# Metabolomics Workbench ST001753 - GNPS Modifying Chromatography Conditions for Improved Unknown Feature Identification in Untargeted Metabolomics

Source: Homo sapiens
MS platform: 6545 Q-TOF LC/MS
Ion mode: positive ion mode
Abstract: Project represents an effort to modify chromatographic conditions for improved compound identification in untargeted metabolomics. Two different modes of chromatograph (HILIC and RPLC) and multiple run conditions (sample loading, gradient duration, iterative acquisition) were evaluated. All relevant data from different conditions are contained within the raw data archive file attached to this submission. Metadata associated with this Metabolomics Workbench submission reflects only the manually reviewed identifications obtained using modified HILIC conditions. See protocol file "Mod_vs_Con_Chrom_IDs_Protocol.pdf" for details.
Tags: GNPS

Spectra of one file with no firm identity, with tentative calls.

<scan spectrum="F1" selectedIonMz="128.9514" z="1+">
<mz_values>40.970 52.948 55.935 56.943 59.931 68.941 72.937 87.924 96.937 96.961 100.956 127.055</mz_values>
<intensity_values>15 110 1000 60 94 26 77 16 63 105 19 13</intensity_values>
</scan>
Reads as inorganic or metal-containing ion. Confidence 0.80.

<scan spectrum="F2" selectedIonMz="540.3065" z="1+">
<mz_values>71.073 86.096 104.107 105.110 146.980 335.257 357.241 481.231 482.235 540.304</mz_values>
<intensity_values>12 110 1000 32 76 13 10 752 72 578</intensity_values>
<label>"" "C5H12N+" "C5H14NO+" "" "C2H5NaO4P+" "" "" "C23H39NaO7P+" "" "C26H48NNaO7P+ (precursor)"</label>
</scan>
C26H48NNaO7P+; most likely C26H48NO7P as [M+Na]+. No structure assigned. Confidence 0.99.

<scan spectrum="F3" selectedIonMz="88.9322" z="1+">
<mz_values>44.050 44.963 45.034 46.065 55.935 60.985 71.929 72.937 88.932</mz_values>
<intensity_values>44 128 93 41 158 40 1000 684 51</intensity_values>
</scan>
Reads as inorganic or metal-containing ion. Confidence 0.80.

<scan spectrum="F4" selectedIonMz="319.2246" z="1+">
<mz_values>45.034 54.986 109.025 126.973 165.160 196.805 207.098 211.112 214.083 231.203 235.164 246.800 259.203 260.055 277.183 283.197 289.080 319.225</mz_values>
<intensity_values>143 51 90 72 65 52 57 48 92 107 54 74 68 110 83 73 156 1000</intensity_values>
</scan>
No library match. No confident formula. Precursor loses C2H4O2 to 259.203.

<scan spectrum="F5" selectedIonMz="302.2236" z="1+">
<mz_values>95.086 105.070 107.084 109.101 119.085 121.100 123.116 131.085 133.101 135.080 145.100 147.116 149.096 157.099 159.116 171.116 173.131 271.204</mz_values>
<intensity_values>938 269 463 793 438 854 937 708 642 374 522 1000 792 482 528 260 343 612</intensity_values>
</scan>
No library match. No confident formula. By mass alone: 149.096 C10H13O+, 147.116 C11H15+, 145.100 C11H13+, 133.101 C10H13+, 131.085 C10H11+, 119.085 C9H11+, 109.101 C8H13+, 105.070 C8H9+, 95.086 C7H11+.

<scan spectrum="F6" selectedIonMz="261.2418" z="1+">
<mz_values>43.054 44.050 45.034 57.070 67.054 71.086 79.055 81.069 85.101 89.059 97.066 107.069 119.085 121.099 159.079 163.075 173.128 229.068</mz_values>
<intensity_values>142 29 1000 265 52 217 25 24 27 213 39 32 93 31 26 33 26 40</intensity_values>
<label>"C3H7+" "" "C2H5O+" "C4H9+" "C5H7+" "C5H11+" "" "" "" "" "" "" "" "" "" "" "" ""</label>
</scan>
[M+H]+ of C15H32O3; probably 2-(2-undecoxyethoxy)ethanol, CCCCCCCCCCCOCCOCCO or a near isomer. Confidence 0.72.
Ranked candidates for C15H32O3 [M+H]+: 2-(2-undecoxyethoxy)ethanol, CCCCCCCCCCCOCCOCCO 72%; none of these 28%

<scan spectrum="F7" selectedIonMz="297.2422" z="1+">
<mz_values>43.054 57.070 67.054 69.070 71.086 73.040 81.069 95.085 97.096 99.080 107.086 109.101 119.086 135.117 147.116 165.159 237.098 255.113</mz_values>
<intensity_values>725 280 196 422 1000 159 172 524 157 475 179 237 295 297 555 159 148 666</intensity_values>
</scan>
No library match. No confident formula. By mass alone: 135.117 C10H15+, 109.101 C8H13+, 99.080 C6H11O+, 95.085 C7H11+, 81.069 C6H9+, 73.040 C2H5N2O+, 71.086 C5H11+, 67.054 C5H7+, 57.070 C4H9+, 43.054 C3H7+.

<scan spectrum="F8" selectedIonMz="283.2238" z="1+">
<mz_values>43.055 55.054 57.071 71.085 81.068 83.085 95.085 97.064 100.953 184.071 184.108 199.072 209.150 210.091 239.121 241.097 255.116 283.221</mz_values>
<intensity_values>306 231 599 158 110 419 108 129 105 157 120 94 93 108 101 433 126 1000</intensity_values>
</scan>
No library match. No confident formula. By mass alone: 83.085 C6H11+, 71.085 C5H11+, 55.054 C4H7+.

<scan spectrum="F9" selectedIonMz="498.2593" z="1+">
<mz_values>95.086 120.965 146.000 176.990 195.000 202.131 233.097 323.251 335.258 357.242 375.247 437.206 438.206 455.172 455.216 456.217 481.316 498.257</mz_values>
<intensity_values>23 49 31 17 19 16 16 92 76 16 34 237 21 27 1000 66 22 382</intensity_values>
<label>"" "" "" "" "" "" "" "" "C21H35O3+" "" "" "C21H35NaO6P+" "" "" "C21H37NaO7P+" "" "" "C23H42NNaO7P+ (precursor)"</label>
</scan>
A weak lead: LPE 18:3, C23H42NO7P, [M+Na]+. Confidence 0.62.

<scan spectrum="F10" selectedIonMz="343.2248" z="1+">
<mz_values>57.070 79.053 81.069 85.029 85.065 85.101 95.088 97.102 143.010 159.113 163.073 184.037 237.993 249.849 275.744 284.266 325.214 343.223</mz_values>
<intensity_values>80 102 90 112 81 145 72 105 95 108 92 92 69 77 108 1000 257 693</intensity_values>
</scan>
Best ion formula, uncertain: C20H32NaO3+.

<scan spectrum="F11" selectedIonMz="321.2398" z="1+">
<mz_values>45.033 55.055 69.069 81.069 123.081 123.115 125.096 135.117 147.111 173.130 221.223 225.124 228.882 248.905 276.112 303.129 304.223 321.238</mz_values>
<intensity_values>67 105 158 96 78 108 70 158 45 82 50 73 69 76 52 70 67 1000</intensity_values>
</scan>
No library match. No confident formula. By mass alone: 125.096 C8H13O+, 45.033 C2H5O+.

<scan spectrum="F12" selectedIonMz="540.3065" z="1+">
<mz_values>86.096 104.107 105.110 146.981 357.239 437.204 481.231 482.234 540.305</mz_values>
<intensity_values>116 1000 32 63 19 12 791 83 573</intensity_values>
<label>"C5H12N+" "C5H14NO+" "" "C2H5NaO4P+" "" "" "C23H39NaO7P+" "" "C26H48NNaO7P+ (precursor)"</label>
</scan>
C26H48NNaO7P+; most likely C26H48NO7P as [M+Na]+. No structure assigned. Confidence 0.99.

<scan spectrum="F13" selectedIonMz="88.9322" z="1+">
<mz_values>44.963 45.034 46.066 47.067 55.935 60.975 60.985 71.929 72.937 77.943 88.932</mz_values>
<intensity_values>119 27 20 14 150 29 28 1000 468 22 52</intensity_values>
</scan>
Reads as inorganic or metal-containing ion. Confidence 0.80.

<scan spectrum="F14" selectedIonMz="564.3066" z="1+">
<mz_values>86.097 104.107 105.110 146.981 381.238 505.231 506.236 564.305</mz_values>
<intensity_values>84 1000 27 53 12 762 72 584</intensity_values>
<label>"C5H12N+" "C5H14NO+" "" "C2H5NaO4P+" "" "C25H39NaO7P+" "" "C28H48NNaO7P+ (precursor)"</label>
</scan>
A weak lead: LPC 20:5, C28H48NO7P, [M+Na]+. Confidence 0.50.

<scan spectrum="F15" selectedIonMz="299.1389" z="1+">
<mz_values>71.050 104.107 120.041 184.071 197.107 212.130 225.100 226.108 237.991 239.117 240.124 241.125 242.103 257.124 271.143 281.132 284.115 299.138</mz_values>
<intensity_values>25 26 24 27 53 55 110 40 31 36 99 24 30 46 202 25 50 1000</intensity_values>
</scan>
Best ion formula, uncertain: C17H19N2O3+.

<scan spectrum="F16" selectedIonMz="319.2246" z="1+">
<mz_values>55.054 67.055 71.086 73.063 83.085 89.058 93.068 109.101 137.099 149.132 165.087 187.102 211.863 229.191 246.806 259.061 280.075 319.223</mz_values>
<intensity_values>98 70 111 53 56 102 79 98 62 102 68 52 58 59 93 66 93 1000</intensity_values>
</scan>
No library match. No confident formula. By mass alone: 149.132 C11H17+, 109.101 C8H13+, 83.085 C6H11+, 55.054 C4H7+.

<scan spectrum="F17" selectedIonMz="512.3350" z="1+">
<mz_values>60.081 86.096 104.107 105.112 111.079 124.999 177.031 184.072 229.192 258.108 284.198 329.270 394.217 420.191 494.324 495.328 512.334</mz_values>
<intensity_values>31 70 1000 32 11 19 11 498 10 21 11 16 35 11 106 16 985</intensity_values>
<label>"" "C5H12N+" "C5H14NO+" "" "" "" "" "C5H15NO4P+" "" "" "" "" "" "" "C24H49NO7P+" "" "C24H51NO8P+ (precursor)"</label>
</scan>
A weak lead: LPC 16:0;O, C24H50NO8P, [M+H]+. Confidence 0.98.

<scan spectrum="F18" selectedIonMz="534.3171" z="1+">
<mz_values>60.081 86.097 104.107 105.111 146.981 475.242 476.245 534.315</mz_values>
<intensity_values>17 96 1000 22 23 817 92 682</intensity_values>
<label>"" "C5H12N+" "C5H14NO+" "" "" "C21H41NaO8P+" "" "C24H50NNaO8P+ (precursor)"</label>
</scan>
A weak lead: LPC 16:0;O, C24H50NO8P, [M+Na]+. Confidence 0.96.

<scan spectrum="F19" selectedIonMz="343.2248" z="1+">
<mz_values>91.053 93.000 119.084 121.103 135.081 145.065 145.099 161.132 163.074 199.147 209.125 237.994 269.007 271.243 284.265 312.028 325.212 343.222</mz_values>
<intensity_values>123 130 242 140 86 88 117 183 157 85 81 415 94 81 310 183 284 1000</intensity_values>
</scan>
Best ion formula, uncertain: C20H32NaO3+.

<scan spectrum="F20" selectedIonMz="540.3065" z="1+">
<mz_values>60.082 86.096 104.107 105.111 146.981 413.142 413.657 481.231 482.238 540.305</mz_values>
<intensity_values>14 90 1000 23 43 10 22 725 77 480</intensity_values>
<label>"" "C5H12N+" "C5H14NO+" "" "C2H5NaO4P+" "" "" "C23H39NaO7P+" "" "C26H48NNaO7P+ (precursor)"</label>
</scan>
C26H48NNaO7P+; most likely C26H48NO7P as [M+Na]+. No structure assigned. Confidence 0.99.

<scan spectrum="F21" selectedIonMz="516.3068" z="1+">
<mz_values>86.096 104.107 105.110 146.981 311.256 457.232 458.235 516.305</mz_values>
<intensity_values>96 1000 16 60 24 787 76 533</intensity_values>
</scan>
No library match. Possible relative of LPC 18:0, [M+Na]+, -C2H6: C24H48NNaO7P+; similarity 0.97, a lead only. Tentative formulas, best first: C24H48NNaO7P+ 0.50; C28H42N3O6+ 0.17. Top candidate: [M+Na]+ of C24H48NO7P. If C24H48NNaO7P+: fragment formulas: 457.232 C21H39NaO7P+, 146.981 C2H5NaO4P+, 104.107 C5H14NO+, 86.096 C5H12N+. Precursor loses C3H9N to 457.232.

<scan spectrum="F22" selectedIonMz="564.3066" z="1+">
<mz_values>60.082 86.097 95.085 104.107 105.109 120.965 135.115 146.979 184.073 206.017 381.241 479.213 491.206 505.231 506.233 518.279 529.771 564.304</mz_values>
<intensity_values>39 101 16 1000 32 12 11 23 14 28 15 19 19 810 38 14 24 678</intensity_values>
<label>"" "C5H12N+" "" "C5H14NO+" "" "" "" "" "" "" "" "" "" "C25H39NaO7P+" "" "" "" "C28H48NNaO7P+ (precursor)"</label>
</scan>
A weak lead: LPC 20:5, C28H48NO7P, [M+Na]+. Confidence 0.66.

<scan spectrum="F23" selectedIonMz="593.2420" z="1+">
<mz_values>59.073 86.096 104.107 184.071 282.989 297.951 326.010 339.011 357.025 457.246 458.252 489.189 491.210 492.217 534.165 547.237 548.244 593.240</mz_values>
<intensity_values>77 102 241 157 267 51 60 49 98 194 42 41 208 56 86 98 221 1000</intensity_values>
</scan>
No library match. No confident formula. Precursor loses CH2O2 to 547.237. By mass alone: 104.107 C5H14NO+, 86.096 C5H12N+. Often a marker: 104.107 (choline); isomers are possible.

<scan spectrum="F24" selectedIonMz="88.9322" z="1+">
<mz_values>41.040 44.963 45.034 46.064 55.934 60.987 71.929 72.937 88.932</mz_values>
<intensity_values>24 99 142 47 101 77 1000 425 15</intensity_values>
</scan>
Reads as inorganic or metal-containing ion. Confidence 0.80.

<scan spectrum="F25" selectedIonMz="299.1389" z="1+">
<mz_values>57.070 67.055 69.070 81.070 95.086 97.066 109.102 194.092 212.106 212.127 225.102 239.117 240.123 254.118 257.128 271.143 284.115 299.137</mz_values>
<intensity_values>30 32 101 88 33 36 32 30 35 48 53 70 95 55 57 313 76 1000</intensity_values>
<label>"C4H9+" "C5H7+" "C5H9+" "C6H9+" "" "" "" "" "C14H14NO+" "" "C14H13N2O+" "C15H15N2O+" "" "C16H16NO2+" "C15H17N2O2+" "C16H19N2O2+" "C16H16N2O3+•" "C17H19N2O3+ (precursor)"</label>
</scan>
Best ion formula, uncertain: C17H19N2O3+. Confidence 0.79.
